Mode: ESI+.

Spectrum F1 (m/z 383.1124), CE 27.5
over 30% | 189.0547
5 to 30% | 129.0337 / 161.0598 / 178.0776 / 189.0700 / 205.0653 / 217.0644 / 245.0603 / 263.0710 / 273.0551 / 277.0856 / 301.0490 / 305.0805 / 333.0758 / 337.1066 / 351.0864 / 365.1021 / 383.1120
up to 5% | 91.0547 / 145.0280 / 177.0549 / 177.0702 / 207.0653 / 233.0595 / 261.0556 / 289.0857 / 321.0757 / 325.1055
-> Likely formula C21H18O7 ([M+H]+, ion C21H19O7+).
Annotated peaks: 91.0547 C7H7+; 129.0337 C9H5O+; 161.0598 C10H9O2+; 177.0549 C10H9O3+; 189.0547 C11H9O3+; 189.0700 C15H9+; 205.0653 C15H9O+; 217.0644 C16H9O+; 233.0595 C16H9O2+; 245.0603 C17H9O2+; 261.0556 C17H9O3+; 263.0710 C17H11O3+; 277.0856 C18H13O3+; 289.0857 C19H13O3+ (loss of C2H6O4); 321.0757 C19H13O5+ (loss of C2H6O2); 333.0758 C20H13O5+ (loss of CH6O2); 351.0864 C20H15O6+ (loss of CH4O); 365.1021 C21H17O6+ (loss of H2O); 383.1120 C21H19O7+ precursor

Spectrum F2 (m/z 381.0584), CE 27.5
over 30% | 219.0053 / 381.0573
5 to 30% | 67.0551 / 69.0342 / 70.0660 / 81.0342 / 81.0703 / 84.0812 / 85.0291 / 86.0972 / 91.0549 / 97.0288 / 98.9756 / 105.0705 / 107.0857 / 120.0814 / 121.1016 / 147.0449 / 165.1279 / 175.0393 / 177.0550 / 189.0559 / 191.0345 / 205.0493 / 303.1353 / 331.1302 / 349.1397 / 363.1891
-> Neutral losses: C6H10O5 to 219.0053. By mass alone: 165.1279 C11H17O+, 121.1016 C9H13+, 120.0814 C8H10N+, 107.0857 C8H11+, 105.0705 C8H9+, 97.0288 C5H5O2+, 91.0549 C7H7+, 85.0291 C4H5O2+, 84.0812 C5H10N+, 81.0703 C6H9+.

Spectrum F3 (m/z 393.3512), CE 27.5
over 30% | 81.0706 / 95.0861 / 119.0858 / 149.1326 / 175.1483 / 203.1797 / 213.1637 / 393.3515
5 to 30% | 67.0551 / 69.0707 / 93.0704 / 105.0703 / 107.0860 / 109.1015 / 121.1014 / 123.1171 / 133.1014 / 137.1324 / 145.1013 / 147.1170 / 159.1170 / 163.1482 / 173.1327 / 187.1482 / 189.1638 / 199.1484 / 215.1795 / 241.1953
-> Best ion formula, uncertain: C29H45+.
Annotated peaks: 67.0551 C5H7+; 69.0707 C5H9+; 81.0706 C6H9+; 93.0704 C7H9+; 95.0861 C7H11+; 105.0703 C8H9+; 107.0860 C8H11+; 109.1015 C8H13+; 119.0858 C9H11+; 121.1014 C9H13+; 123.1171 C9H15+; 133.1014 C10H13+; 137.1324 C10H17+; 145.1013 C11H13+; 147.1170 C11H15+; 149.1326 C11H17+; 159.1170 C12H15+; 163.1482 C12H19+; 173.1327 C13H17+; 175.1483 C13H19+; 187.1482 C14H19+; 189.1638 C14H21+; 199.1484 C15H19+; 203.1797 C15H23+; 213.1637 C16H21+; 215.1795 C16H23+; 241.1953 C18H25+; 393.3515 C29H45+ precursor

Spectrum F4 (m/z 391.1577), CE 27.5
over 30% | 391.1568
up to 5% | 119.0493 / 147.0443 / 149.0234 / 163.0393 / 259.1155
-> Neutral losses: C5H8O4 to 259.1155. Tentative formulas, best first: C15H28NaO10+ (score 0.55, explains 100%); C21H27O5S+ (score 0.43, explains 100%). If right, neutral C15H28O10, [M+Na]+. Under C15H28NaO10+: fragments: 259.1155 C10H20NaO6+, 163.0393 C9H7O3+, 149.0234 C8H5O3+, 147.0443 C9H7O2+, 119.0493 C8H7O+.

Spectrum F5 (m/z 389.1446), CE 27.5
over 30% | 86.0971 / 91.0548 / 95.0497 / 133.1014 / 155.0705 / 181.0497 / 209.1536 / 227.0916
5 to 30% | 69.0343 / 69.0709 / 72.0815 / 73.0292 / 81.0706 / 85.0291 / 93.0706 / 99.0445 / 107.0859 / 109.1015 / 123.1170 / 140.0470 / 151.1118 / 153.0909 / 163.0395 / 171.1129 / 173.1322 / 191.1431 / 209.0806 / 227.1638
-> Neutral losses: C6H10O5 to 227.0916, C6H12O6 to 209.0806. By mass alone: 171.1129 C8H15N2O2+, 155.0705 C8H11O3+, 151.1118 C10H15O+, 133.1014 C10H13+, 123.1170 C9H15+, 109.1015 C8H13+, 107.0859 C8H11+, 99.0445 C5H7O2+, 95.0497 C6H7O+, 93.0706 C7H9+, 91.0548 C7H7+, 86.0971 C5H12N+. Commonly read as 91.0548 (benzyl or tropylium), 86.0971 (leucine or isoleucine immonium), though other structures fit.

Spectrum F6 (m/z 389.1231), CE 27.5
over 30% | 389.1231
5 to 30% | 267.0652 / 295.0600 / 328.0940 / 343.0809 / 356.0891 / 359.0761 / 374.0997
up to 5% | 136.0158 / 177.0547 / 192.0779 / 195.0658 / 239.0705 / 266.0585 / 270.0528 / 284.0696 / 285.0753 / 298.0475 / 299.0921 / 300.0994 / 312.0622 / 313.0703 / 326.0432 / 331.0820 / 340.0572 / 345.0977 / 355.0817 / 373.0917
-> Tentatively Umuhengerin, COc1cc(-c2cc(=O)c3c(O)c(OC)c(OC)cc3o2)cc(OC)c1OC or a related isomer (C20H20O8, [M+H]+). Likely class: Flavonoids.
Possible structures for C20H20O8 [M+H]+ (probability): 0.33 Umuhengerin, COc1cc(-c2cc(=O)c3c(O)c(OC)c(OC)cc3o2)cc(OC)c1OC; 0.67 other
Annotated peaks: 177.0547 C10H9O3+; 192.0779 C11H12O3+•; 195.0658 C10H11O4+; 239.0705 C15H11O3+; 267.0652 C16H11O4+; 295.0600 C17H11O5+ (loss of C3H10O3); 298.0475 C16H10O6+•; 299.0921 C17H15O5+ (loss of C3H6O3); 328.0940 C18H16O6+•; 331.0820 C17H15O7+ (loss of C3H6O); 345.0977 C18H17O7+ (loss of C2H4O); 355.0817 C19H15O7+ (loss of CH6O); 356.0891 C19H16O7+•; 359.0761 C18H15O8+ (loss of C2H6); 373.0917 C19H17O8+ (loss of CH4); 374.0997 C19H18O8+•; 389.1231 C20H21O8+ precursor

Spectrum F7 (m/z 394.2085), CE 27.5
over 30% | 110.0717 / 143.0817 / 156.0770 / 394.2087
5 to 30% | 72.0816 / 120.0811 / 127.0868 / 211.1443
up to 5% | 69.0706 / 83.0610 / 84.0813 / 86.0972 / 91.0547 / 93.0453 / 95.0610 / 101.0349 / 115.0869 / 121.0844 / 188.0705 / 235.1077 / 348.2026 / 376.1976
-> Tentative formulas, best first: C18H28N5O5+ (score 0.88, explains 85%). If right, neutral C18H27N5O5, [M+H]+. Under C18H28N5O5+: assigned ions: 211.1443 C11H19N2O2+, 156.0770 C6H10N3O2+, 143.0817 C6H11N2O2+, 127.0868 C6H11N2O+, 120.0811 C8H10N+, 110.0717 C5H8N3+, 95.0610 C5H7N2+, 83.0610 C4H7N2+, 72.0816 C4H10N+.

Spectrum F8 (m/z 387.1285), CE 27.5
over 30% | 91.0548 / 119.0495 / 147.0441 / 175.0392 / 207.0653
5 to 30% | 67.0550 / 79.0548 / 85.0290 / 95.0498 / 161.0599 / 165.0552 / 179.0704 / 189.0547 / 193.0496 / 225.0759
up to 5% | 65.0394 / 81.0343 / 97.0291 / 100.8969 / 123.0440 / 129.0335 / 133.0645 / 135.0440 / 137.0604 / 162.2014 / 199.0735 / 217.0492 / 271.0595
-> Tentatively gardenoside, COC(=O)C1=COC(OC2OC(CO)C(O)C(O)C2O)C2C1C=CC2(O)CO or a related isomer (C17H24O11, [M+H-H2O]+).
Possible structures for C17H24O11 [M+H-H2O]+ (probability): 0.10 gardenoside, COC(=O)C1=COC(OC2OC(CO)C(O)C(O)C2O)C2C1C=CC2(O)CO; 0.04 Theviridoside, COC(=O)C1=COC(OC2OC(CO)C(O)C(O)C2O)C2C(CO)=CCC12O; 0.86 other
Annotated peaks: 67.0550 C5H7+; 79.0548 C6H7+; 85.0290 C4H5O2+; 91.0548 C7H7+; 95.0498 C6H7O+; 119.0495 C8H7O+; 123.0440 C7H7O2+; 129.0335 C9H5O+; 147.0441 C9H7O2+; 161.0599 C10H9O2+; 165.0552 C9H9O3+; 175.0392 C10H7O3+; 179.0704 C10H11O3+; 189.0547 C11H9O3+; 193.0496 C10H9O4+; 207.0653 C11H11O4+; 225.0759 C11H13O5+

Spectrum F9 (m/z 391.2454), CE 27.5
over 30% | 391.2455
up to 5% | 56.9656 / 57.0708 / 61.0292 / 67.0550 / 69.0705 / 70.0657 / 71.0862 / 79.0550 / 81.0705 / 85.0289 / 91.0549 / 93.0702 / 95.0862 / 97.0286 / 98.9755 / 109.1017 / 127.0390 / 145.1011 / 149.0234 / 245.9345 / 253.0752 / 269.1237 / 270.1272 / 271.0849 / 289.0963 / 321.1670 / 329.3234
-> By mass alone: 149.0234 C8H5O3+, 145.1011 C11H13+, 127.0390 C6H7O3+, 109.1017 C8H13+, 97.0286 C5H5O2+, 95.0862 C7H11+, 93.0702 C7H9+, 91.0549 C7H7+, 85.0289 C4H5O2+, 81.0705 C6H9+, 71.0862 C5H11+, 70.0657 C4H8N+, 69.0705 C5H9+. Commonly read as 149.0234 (phthalate), 91.0549 (benzyl or tropylium), 70.0657 (proline immonium), though other structures fit.

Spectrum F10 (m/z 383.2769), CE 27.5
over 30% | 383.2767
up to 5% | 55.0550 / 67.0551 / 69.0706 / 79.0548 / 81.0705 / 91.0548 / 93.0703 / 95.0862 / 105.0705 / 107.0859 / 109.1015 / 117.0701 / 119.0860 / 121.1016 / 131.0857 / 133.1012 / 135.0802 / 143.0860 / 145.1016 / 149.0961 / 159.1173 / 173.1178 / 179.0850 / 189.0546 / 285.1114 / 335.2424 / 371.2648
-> By mass alone: 173.1178 C9H17O3+, 159.1173 C12H15+, 149.0961 C10H13O+, 145.1016 C11H13+, 143.0860 C11H11+, 133.1012 C10H13+, 131.0857 C10H11+, 121.1016 C9H13+, 119.0860 C9H11+, 117.0701 C9H9+, 109.1015 C8H13+, 107.0859 C8H11+, 105.0705 C8H9+, 95.0862 C7H11+, 93.0703 C7H9+, 91.0548 C7H7+, 81.0705 C6H9+, 79.0548 C6H7+. Commonly read as 91.0548 (benzyl or tropylium), though other structures fit.

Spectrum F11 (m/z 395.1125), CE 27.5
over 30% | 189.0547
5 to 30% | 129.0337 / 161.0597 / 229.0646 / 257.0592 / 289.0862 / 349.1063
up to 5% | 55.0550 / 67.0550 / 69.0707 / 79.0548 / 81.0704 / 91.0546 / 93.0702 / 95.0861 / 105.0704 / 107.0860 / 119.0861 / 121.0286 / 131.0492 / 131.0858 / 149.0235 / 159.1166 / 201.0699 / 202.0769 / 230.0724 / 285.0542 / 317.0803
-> Best ion formula, uncertain: C22H19O7+.
Annotated peaks: 129.0337 C9H5O+; 161.0597 C10H9O2+; 189.0547 C11H9O3+; 229.0646 C17H9O+; 289.0862 C19H13O3+

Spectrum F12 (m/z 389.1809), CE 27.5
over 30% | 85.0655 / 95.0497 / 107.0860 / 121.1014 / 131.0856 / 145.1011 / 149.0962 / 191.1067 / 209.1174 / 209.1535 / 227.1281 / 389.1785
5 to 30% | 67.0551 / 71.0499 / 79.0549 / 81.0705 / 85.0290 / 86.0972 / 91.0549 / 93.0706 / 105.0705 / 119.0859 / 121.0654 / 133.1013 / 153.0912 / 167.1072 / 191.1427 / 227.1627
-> Neutral losses: C6H10O5 to 227.1281, C6H12O6 to 209.1174. By mass alone: 167.1072 C10H15O2+, 149.0962 C10H13O+, 145.1011 C11H13+, 133.1013 C10H13+, 131.0856 C10H11+, 121.1014 C9H13+, 121.0654 C8H9O+, 119.0859 C9H11+, 107.0860 C8H11+, 105.0705 C8H9+, 95.0497 C6H7O+, 93.0706 C7H9+, 91.0549 C7H7+, 85.0655 C5H9O+, 85.0290 C4H5O2+, 81.0705 C6H9+, 79.0549 C6H7+. Commonly read as 91.0549 (benzyl or tropylium), though other structures fit.

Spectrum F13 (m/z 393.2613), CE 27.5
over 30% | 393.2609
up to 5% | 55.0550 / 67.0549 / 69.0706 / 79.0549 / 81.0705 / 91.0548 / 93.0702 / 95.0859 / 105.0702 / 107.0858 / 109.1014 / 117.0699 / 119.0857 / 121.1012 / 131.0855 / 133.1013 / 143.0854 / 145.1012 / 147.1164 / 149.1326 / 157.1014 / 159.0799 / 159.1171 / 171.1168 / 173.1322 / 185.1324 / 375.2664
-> Best ion formula, uncertain: C21H38NaO5+. This spectrum alone may not be enough to confirm it.
Annotated peaks: 55.0550 C4H7+; 67.0549 C5H7+; 69.0706 C5H9+; 79.0549 C6H7+; 81.0705 C6H9+; 91.0548 C7H7+; 93.0702 C7H9+; 95.0859 C7H11+; 105.0702 C8H9+; 107.0858 C8H11+; 109.1014 C8H13+; 117.0699 C9H9+; 119.0857 C9H11+; 121.1012 C9H13+; 131.0855 C10H11+; 133.1013 C10H13+; 143.0854 C11H11+; 145.1012 C11H13+; 147.1164 C11H15+; 149.1326 C11H17+; 157.1014 C12H13+; 159.0799 C11H11O+; 159.1171 C12H15+; 171.1168 C13H15+; 173.1322 C13H17+; 185.1324 C14H17+; 393.2609 C21H38NaO5+ precursor

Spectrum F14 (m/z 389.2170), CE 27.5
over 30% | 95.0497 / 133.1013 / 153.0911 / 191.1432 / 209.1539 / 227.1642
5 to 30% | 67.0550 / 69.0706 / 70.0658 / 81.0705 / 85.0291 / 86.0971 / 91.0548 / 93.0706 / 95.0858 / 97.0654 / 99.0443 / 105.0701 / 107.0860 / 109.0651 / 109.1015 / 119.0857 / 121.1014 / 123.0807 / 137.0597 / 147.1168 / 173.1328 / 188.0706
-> Neutral losses: C6H10O5 to 227.1642, C6H12O6 to 209.1539. By mass alone: 173.1328 C13H17+, 147.1168 C11H15+, 133.1013 C10H13+, 123.0807 C8H11O+, 121.1014 C9H13+, 119.0857 C9H11+, 109.1015 C8H13+, 109.0651 C7H9O+, 107.0860 C8H11+, 105.0701 C8H9+, 99.0443 C5H7O2+, 97.0654 C6H9O+, 95.0858 C7H11+, 95.0497 C6H7O+, 93.0706 C7H9+, 91.0548 C7H7+, 86.0971 C5H12N+, 85.0291 C4H5O2+, 81.0705 C6H9+. Commonly read as 86.0971 (leucine or isoleucine immonium), though other structures fit.

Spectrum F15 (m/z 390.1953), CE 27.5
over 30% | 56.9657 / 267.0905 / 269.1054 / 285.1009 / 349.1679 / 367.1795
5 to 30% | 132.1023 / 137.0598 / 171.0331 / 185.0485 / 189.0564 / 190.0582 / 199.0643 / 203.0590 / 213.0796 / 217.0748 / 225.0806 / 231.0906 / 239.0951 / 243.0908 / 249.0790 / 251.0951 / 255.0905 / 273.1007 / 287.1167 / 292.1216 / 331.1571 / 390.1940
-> Likely metal adduct ion.

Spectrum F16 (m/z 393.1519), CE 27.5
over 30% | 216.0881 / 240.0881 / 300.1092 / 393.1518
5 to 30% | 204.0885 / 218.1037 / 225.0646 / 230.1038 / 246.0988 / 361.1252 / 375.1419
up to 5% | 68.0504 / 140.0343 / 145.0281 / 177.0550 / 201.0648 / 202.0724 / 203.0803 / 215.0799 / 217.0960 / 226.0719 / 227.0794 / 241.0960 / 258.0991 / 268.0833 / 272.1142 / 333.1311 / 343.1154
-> [M+H]+ of C16H20N6O6; best candidate, uncertain: COC(=O)NC(C(=O)OC)C(O)Cc1c(C)nc2n(C)c3nc[nH]c3c(=O)n12.
Possible structures for C16H20N6O6 [M+H]+ (probability): 0.66 COC(=O)NC(C(=O)OC)C(O)Cc1c(C)nc2n(C)c3nc[nH]c3c(=O)n12; 0.03 COC(=O)NC(CC(O)c1c(C)nc2n(C)c3nc[nH]c3c(=O)n12)C(=O)OC (in silico); 0.31 other
Annotated peaks: 204.0885 C9H10N5O+; 246.0988 C11H12N5O2+; 268.0833 C13H10N5O2+; 300.1092 C14H14N5O3+ (loss of C2H7NO3); 375.1419 C16H19N6O5+ (loss of H2O); 393.1518 C16H21N6O6+ precursor

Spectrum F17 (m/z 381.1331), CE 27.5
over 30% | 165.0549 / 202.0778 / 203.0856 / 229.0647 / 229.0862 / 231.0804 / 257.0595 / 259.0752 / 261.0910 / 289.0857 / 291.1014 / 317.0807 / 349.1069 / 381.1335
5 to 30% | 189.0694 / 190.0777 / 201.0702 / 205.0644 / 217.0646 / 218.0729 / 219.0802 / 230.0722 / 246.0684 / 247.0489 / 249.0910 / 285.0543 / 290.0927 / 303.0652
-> Likely formula C22H20O6 ([M+H]+, ion C22H21O6+).
Annotated peaks: 165.0549 C9H9O3+; 189.0694 C15H9+; 190.0777 C15H10+•; 201.0702 C16H9+; 202.0778 C16H10+•; 203.0856 C16H11+; 205.0644 C15H9O+; 217.0646 C16H9O+; 218.0729 C16H10O+•; 219.0802 C16H11O+; 229.0647 C17H9O+; 229.0862 C14H13O3+; 230.0722 C17H10O+•; 231.0804 C17H11O+; 246.0684 C17H10O2+•; 249.0910 C17H13O2+; 259.0752 C18H11O2+; 261.0910 C18H13O2+; 289.0857 C19H13O3+ (loss of C3H8O3); 291.1014 C19H15O3+ (loss of C3H6O3); 303.0652 C19H11O4+ (loss of C3H10O2); 317.0807 C20H13O4+ (loss of C2H8O2); 349.1069 C21H17O5+ (loss of CH4O); 381.1335 C22H21O6+ precursor

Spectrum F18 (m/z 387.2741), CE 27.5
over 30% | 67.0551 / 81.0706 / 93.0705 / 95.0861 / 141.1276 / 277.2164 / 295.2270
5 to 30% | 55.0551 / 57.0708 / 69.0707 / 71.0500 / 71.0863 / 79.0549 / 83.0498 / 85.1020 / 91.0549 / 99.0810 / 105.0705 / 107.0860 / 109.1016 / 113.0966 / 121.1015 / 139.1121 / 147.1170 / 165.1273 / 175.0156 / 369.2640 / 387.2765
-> Likely formula C21H38O6 ([M+H]+, ion C21H39O6+).
Annotated peaks: 55.0551 C4H7+; 57.0708 C4H9+; 67.0551 C5H7+; 69.0707 C5H9+; 71.0500 C4H7O+; 71.0863 C5H11+; 79.0549 C6H7+; 81.0706 C6H9+; 83.0498 C5H7O+; 85.1020 C6H13+; 91.0549 C7H7+; 93.0705 C7H9+; 95.0861 C7H11+; 99.0810 C6H11O+; 105.0705 C8H9+; 107.0860 C8H11+; 109.1016 C8H13+; 113.0966 C7H13O+; 121.1015 C9H13+; 139.1121 C9H15O+; 141.1276 C9H17O+; 147.1170 C11H15+; 165.1273 C11H17O+; 277.2164 C18H29O2+; 295.2270 C18H31O3+ (loss of C3H8O3); 369.2640 C21H37O5+ (loss of H2O); 387.2765 C21H39O6+ precursor

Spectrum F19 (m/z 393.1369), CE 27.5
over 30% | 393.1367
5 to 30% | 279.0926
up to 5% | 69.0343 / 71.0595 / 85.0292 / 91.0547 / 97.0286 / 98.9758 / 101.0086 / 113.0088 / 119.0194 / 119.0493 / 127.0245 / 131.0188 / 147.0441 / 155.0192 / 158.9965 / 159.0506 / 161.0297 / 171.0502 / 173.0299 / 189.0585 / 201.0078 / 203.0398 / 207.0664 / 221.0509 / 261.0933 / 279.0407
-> By mass alone: 97.0286 C5H5O2+, 91.0547 C7H7+.

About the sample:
Organism listed for the study: Gardenia jasminoides
Acquired on: Q Exactive
Study: Reference metabolome of Gardenia jasminoides, several tissues, redundant spectra removed
